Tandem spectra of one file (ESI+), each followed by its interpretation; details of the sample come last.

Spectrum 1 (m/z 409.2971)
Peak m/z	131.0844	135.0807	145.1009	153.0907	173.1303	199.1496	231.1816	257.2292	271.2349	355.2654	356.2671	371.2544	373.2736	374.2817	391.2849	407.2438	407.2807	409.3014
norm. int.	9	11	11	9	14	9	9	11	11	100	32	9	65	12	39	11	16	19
Likely Muricholic acid, CC(CCC(=O)O)C1CCC2C3C(O)C(O)C4CC(O)CCC4(C)C3CCC12C or a close isomer (C24H40O5, [M+H]+). Confidence 0.75. tR 5.9 min.
Peaks:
  m/z 131.0844 C10H11+
  m/z 135.0807 C9H11O+
  m/z 145.1009 C11H13+
  m/z 153.0907 C9H13O2+
  m/z 199.1496 C15H19+
  m/z 355.2654 C24H35O2+
  m/z 373.2736 C24H37O3+
  m/z 391.2849 C24H39O4+
Candidates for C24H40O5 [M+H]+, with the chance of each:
  Muricholic acid, CC(CCC(=O)O)C1CCC2C3C(O)C(O)C4CC(O)CCC4(C)C3CCC12C 17%
  3alpha,11beta,12beta-Trihydroxy-5beta-cholan-24-oic Acid, CC(CCC(=O)O)C1CCC2C3CCC4CC(O)CCC4(C)C3C(O)C(O)C12C 4%
  3beta,5alpha,6beta-Trihydroxycholan-24-oic Acid, CC(CCC(=O)O)C1CCC2C3CC(O)C4(O)CC(O)CCC4(C)C3CCC12C 3%
  something else 76%

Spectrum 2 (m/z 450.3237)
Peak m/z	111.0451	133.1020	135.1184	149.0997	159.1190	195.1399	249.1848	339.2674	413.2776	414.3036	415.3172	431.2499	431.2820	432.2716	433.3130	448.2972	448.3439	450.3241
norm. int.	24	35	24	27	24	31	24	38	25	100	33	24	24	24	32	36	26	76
Tentatively glycodeoxycholic acid, CC(CCC(=O)NCC(=O)O)C1CCC2C3CCC4CC(O)CCC4(C)C3CC(O)C12C or a related isomer (C26H43NO5, [M+H]+). tR 5.9 min.

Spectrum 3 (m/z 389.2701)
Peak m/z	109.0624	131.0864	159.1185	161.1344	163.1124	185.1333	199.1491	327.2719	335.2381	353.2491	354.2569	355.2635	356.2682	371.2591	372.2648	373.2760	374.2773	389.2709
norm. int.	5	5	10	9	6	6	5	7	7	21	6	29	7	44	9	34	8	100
Composition C24H37O4+; not identified further. tR 6.0 min.

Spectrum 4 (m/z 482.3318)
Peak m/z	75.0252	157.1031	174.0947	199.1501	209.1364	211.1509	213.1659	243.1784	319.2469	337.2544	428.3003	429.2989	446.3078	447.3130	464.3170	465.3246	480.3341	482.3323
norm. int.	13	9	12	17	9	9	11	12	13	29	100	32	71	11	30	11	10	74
Tentatively CSCCNC(=O)CCC(C)C1CCC2C3C(O)CC4CC(O)CCC4(C)C3CC(O)C12C or a related isomer (C27H47NO4S, [M+H]+). Likely class: Steroids and steroid derivatives. Confidence 0.52. tR 5.9 min.
Peaks:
  m/z 75.0252 C3H7S+
  m/z 157.1031 C9H17S+
  m/z 174.0947 C8H16NOS+
  m/z 209.1364 C13H21S+
  m/z 211.1509 C13H23S+
  m/z 243.1784 C14H27OS+
  m/z 319.2469 C21H35S+
  m/z 428.3003 C27H42NOS+
  m/z 429.2989 C24H45O4S+
  m/z 446.3078 C27H44NO2S+
  m/z 464.3170 C27H46NO3S+
  m/z 482.3323 precursor
Candidates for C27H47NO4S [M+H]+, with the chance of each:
  CSCCNC(=O)CCC(C)C1CCC2C3C(O)CC4CC(O)CCC4(C)C3CC(O)C12C 41%
  CSCCNC(=O)CCC(C)C1CCC2C3C(O)C(O)C4CC(O)CCC4(C)C3CCC12C 12%
  something else 47%

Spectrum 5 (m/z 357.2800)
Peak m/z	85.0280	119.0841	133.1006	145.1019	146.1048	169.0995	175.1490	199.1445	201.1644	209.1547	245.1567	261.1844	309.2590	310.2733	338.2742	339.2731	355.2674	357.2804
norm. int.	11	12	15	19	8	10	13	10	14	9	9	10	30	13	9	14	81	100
Composition C24H37O2+; not identified further. A better scan would help confirm this. Confidence 0.97. tR 6.2 min.
Peaks:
  m/z 85.0280 C4H5O2+
  m/z 119.0841 C9H11+
  m/z 133.1006 C10H13+
  m/z 145.1019 C11H13+
  m/z 169.0995 C13H13+
  m/z 175.1490 C13H19+
  m/z 201.1644 C15H21+
  m/z 209.1547 C13H21O2+
  m/z 261.1844 C17H25O2+
  m/z 309.2590 C23H33+
  m/z 357.2804 precursor

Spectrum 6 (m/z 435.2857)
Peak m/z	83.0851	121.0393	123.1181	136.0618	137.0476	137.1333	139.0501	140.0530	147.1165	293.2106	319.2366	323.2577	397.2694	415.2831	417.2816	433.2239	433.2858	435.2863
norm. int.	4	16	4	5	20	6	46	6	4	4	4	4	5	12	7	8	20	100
Best ion formula, uncertain: C27H40NaO3+. Another ion of the same compound would help confirm this. tR 6.0 min.

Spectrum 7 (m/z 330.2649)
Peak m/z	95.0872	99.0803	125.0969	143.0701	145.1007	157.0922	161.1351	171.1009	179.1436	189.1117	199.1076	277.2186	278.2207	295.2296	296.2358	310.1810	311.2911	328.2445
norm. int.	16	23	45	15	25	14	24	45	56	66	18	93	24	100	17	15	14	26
Best ion formula, uncertain: C18H36NO4+. Confidence 0.84. tR 6.1 min.
Peaks:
  m/z 95.0872 C7H11+
  m/z 99.0803 C6H11O+
  m/z 125.0969 C8H13O+
  m/z 143.0701 C7H11O3+
  m/z 145.1007 C11H13+
  m/z 171.1009 C9H15O3+
  m/z 179.1436 C12H19O+
  m/z 189.1117 C9H17O4+
  m/z 277.2186 C18H29O2+
  m/z 295.2296 C18H31O3+

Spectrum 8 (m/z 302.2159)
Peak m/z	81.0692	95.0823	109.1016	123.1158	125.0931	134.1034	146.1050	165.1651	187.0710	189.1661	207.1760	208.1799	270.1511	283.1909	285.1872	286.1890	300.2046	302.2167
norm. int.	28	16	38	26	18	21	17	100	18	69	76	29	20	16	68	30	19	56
Best ion formula, uncertain: C16H32NO2S+. A better scan would help confirm this. Confidence 0.80. tR 6.0 min.
Peaks:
  m/z 81.0692 C6H9+
  m/z 109.1016 C8H13+
  m/z 123.1158 C9H15+
  m/z 165.1651 C12H21+
  m/z 189.1661 C11H25S+
  m/z 207.1760 C14H23O+
  m/z 285.1872 C16H29O2S+
  m/z 302.2167 precursor

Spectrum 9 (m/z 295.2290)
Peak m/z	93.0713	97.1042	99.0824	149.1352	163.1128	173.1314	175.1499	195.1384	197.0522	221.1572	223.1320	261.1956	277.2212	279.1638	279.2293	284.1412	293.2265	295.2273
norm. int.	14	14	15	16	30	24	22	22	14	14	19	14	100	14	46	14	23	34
Best ion formula, uncertain: C18H31O3+. A better scan would help confirm this. tR 6.1 min.

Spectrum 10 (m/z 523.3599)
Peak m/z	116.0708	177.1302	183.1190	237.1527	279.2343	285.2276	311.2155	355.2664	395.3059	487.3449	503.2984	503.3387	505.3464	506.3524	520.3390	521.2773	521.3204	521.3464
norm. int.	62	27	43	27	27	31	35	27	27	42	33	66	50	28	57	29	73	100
Mass differences fit H2O to 505.3464. Low-mass fragments fit 116.0708 C5H10NO2+. tR 6.1 min.

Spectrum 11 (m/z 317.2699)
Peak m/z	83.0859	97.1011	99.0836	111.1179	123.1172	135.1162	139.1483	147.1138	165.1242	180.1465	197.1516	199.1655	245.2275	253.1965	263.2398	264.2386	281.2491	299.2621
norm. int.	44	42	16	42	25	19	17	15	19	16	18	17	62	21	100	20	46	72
Best ion formula, uncertain: C18H37O4+. tR 6.3 min.

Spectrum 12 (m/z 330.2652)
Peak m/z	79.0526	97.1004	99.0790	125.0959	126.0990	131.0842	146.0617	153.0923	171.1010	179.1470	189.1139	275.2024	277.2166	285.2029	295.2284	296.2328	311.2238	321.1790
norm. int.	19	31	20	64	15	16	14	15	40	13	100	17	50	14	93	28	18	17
Best ion formula, uncertain: C18H36NO4+. Confidence 0.60. tR 6.2 min.
Peaks:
  m/z 79.0526 C6H7+
  m/z 97.1004 C7H13+
  m/z 99.0790 C6H11O+
  m/z 125.0959 C8H13O+
  m/z 131.0842 C10H11+
  m/z 153.0923 C9H13O2+
  m/z 171.1010 C9H15O3+
  m/z 189.1139 C9H17O4+
  m/z 277.2166 C18H29O2+
  m/z 285.2029 C16H29O4+
  m/z 295.2284 C18H31O3+

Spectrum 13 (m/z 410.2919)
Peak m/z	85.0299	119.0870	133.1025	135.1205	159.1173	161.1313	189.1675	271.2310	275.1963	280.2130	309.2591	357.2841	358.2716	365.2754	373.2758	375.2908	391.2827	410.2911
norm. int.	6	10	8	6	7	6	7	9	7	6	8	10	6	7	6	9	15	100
Best ion formula, uncertain: C23H40NO5+. A better scan would help confirm this. tR 6.2 min.

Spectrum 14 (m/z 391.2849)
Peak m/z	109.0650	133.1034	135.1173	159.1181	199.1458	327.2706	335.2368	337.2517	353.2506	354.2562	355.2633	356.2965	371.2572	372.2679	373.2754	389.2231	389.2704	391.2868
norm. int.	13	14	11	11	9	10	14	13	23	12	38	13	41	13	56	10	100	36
Composition C24H39O4+; not identified further. tR 6.0 min.

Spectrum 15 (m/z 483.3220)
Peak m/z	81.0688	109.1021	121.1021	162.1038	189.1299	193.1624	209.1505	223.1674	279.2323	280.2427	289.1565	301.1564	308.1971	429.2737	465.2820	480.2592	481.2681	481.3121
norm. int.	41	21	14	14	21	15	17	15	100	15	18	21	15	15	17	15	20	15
Mass differences fit C8H13NO5 to 280.2427. Low-mass fragments fit 121.1021 C9H13+, 109.1021 C8H13+. tR 6.2 min.

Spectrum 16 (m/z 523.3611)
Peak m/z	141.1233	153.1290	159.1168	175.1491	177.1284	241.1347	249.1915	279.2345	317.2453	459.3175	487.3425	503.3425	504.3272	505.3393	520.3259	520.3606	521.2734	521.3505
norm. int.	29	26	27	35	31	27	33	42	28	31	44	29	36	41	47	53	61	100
Mass differences fit 2 H2O to 487.3425. Low-mass fragments fit 153.1290 C10H17O+. tR 6.0 min.

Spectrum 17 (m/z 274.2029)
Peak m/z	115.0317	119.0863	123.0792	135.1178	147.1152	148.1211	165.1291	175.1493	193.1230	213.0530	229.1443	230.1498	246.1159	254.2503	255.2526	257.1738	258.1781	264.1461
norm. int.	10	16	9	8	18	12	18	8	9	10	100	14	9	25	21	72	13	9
Ion C14H28NO4+, likely [M+NH4]+ of C14H24O4; structure open. A better scan would help confirm this. Confidence 0.92. tR 6.2 min.
Peaks:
  m/z 119.0863 C9H11+
  m/z 123.0792 C8H11O+
  m/z 135.1178 C10H15+
  m/z 147.1152 C11H15+
  m/z 165.1291 C11H17O+
  m/z 175.1493 C13H19+
  m/z 193.1230 C12H17O2+
  m/z 229.1443 C12H21O4+
  m/z 257.1738 C14H25O4+
Candidates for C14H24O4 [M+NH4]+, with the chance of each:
  CCOC(=O)CCCCCCCC1CCC(=O)O1 (in silico) 17%
  ethyl 5-heptyl-2-oxooxolane-3-carboxylate, CCCCCCCC1CC(C(=O)OCC)C(=O)O1 6%
  something else 77%

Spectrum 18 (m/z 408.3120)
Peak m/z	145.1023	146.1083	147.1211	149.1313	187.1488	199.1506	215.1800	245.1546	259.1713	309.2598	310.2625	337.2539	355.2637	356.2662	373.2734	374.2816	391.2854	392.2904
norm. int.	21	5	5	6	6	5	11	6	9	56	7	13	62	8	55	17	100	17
Tentatively 12-Ketolithocholic acid, CC(CCC(=O)O)C1CCC2C3CCC4CC(O)CCC4(C)C3CC(=O)C12C (C24H38O4, [M+NH4]+). Likely class: Steroids and steroid derivatives. Confidence 0.56. tR 6.3 min.
Peaks:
  m/z 145.1023 C11H13+
  m/z 149.1313 C11H17+
  m/z 187.1488 C14H19+
  m/z 215.1800 C16H23+
  m/z 309.2598 C23H33+
  m/z 337.2539 C24H33O+
  m/z 355.2637 C24H35O2+
  m/z 373.2734 C24H37O3+
  m/z 391.2854 C24H39O4+
Candidates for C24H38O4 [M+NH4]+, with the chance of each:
  12-Ketolithocholic acid, CC(CCC(=O)O)C1CCC2C3CCC4CC(O)CCC4(C)C3CC(=O)C12C 56%
  7beta-Hydroxy-12-oxo-5beta-cholan-24-oic Acid, CC(CCC(=O)O)C1CCC2C3C(O)CC4CCCCC4(C)C3CC(=O)C12C 7%
  3a,7k-chenodeoxy-cholic-acid, CC(CCC(=O)O)C1CCC2C3C(=O)CC4CC(O)CCC4(C)C3CCC12C 6%
  something else 31%

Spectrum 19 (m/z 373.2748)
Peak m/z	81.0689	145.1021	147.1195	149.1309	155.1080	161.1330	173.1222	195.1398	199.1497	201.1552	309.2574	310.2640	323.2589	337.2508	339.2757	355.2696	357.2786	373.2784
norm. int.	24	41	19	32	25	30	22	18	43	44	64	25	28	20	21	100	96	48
Best ion formula, uncertain: C24H37O3+. Likely class: Steroids and steroid derivatives. Confidence 0.89. tR 6.3 min.
Peaks:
  m/z 81.0689 C6H9+
  m/z 145.1021 C11H13+
  m/z 149.1309 C11H17+
  m/z 155.1080 C9H15O2+
  m/z 161.1330 C12H17+
  m/z 195.1398 C12H19O2+
  m/z 199.1497 C15H19+
  m/z 309.2574 C23H33+
  m/z 323.2589 C20H35O3+
  m/z 337.2508 C24H33O+

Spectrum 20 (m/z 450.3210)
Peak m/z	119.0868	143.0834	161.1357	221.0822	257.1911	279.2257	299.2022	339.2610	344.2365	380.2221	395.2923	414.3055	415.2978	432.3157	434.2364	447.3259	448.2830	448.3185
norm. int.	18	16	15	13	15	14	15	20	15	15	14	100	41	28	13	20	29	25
Best ion formula, uncertain: C26H44NO5+. tR 5.9 min.

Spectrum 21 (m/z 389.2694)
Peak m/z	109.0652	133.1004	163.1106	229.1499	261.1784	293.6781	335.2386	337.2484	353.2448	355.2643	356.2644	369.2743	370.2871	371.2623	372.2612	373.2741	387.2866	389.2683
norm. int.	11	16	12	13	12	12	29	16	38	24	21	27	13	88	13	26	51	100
Best ion formula, uncertain: C24H37O4+. tR 6.1 min.

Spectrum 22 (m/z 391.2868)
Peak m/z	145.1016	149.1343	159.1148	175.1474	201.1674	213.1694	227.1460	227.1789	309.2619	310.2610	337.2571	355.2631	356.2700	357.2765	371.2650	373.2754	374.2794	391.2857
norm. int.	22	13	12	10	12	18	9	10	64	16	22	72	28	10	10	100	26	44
Tentatively 12-Ketolithocholic acid, CC(CCC(=O)O)C1CCC2C3CCC4CC(O)CCC4(C)C3CC(=O)C12C (C24H38O4, [M+H]+). Likely class: Steroids and steroid derivatives. Confidence 0.51. tR 6.2 min.
Peaks:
  m/z 145.1016 C11H13+
  m/z 175.1474 C13H19+
  m/z 227.1789 C17H23+
  m/z 355.2631 C24H35O2+
  m/z 373.2754 C24H37O3+
  m/z 391.2857 precursor
Candidates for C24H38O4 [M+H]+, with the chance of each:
  12-Ketolithocholic acid, CC(CCC(=O)O)C1CCC2C3CCC4CC(O)CCC4(C)C3CC(=O)C12C 51%
  CC(CCC(=O)O)C1CCC2C3CCC4CCCCC4(C)C3C(=O)C(O)C12C 7%
  3beta-Hydroxy-11-oxo-5beta-cholan-24-oic Acid, CC(CCC(=O)O)C1CCC2C3CCC4CC(O)CCC4(C)C3C(=O)CC12C 4%
  3a,7k-chenodeoxy-cholic-acid, CC(CCC(=O)O)C1CCC2C3C(=O)CC4CC(O)CCC4(C)C3CCC12C 4%
  7beta-Hydroxy-12-oxo-5beta-cholan-24-oic Acid, CC(CCC(=O)O)C1CCC2C3C(O)CC4CCCCC4(C)C3CC(=O)C12C 4%
  something else 30%

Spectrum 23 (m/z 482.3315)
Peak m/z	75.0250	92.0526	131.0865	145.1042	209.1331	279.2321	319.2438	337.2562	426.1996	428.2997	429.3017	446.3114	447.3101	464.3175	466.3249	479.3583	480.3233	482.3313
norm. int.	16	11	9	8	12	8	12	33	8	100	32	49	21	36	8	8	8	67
Tentatively CSCCNC(=O)CCC(C)C1CCC2C3C(O)CC4CC(O)CCC4(C)C3CC(O)C12C or a related isomer (C27H47NO4S, [M+H]+). Likely class: Steroids and steroid derivatives. Confidence 0.52. tR 5.9 min.
Peaks:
  m/z 75.0250 C3H7S+
  m/z 92.0526 C3H10NS+
  m/z 131.0865 C10H11+
  m/z 145.1042 C8H17S+
  m/z 209.1331 C16H17+
  m/z 279.2321 C18H31O2+
  m/z 337.2562 C21H37OS+
  m/z 428.2997 C27H42NOS+
  m/z 446.3114 C27H44NO2S+
  m/z 464.3175 C27H46NO3S+
  m/z 482.3313 precursor
Candidates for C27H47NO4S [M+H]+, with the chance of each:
  CSCCNC(=O)CCC(C)C1CCC2C3C(O)CC4CC(O)CCC4(C)C3CC(O)C12C 41%
  CSCCNC(=O)CCC(C)C1CCC2C3C(O)C(O)C4CC(O)CCC4(C)C3CCC12C 12%
  something else 47%

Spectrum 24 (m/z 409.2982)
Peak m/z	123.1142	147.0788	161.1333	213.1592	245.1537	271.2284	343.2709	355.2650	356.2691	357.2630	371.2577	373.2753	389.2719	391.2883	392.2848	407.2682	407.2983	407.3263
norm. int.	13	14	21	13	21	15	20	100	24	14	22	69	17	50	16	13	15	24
Best ion formula, uncertain: C24H41O5+. tR 5.9 min.

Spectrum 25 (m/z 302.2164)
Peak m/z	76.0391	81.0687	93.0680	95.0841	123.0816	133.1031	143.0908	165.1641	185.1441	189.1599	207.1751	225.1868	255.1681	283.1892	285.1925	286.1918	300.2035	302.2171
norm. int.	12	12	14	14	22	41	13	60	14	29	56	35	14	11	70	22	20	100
Best ion formula, uncertain: C16H32NO2S+. A better scan would help confirm this. tR 6.0 min.

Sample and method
Source: Mus musculus
Mass spectrometer: maXis
This injection: method: reverse phase C18, ESI positive, maXis Impact HD; extract: ethanol-water (9:1); health: NASH, obesity, CD8KO; time: 6 months; treatment: high-fat diet; material: feces; genotype: Cd8a knockout; strain: C57Bl/6; antibiotics: none
Study: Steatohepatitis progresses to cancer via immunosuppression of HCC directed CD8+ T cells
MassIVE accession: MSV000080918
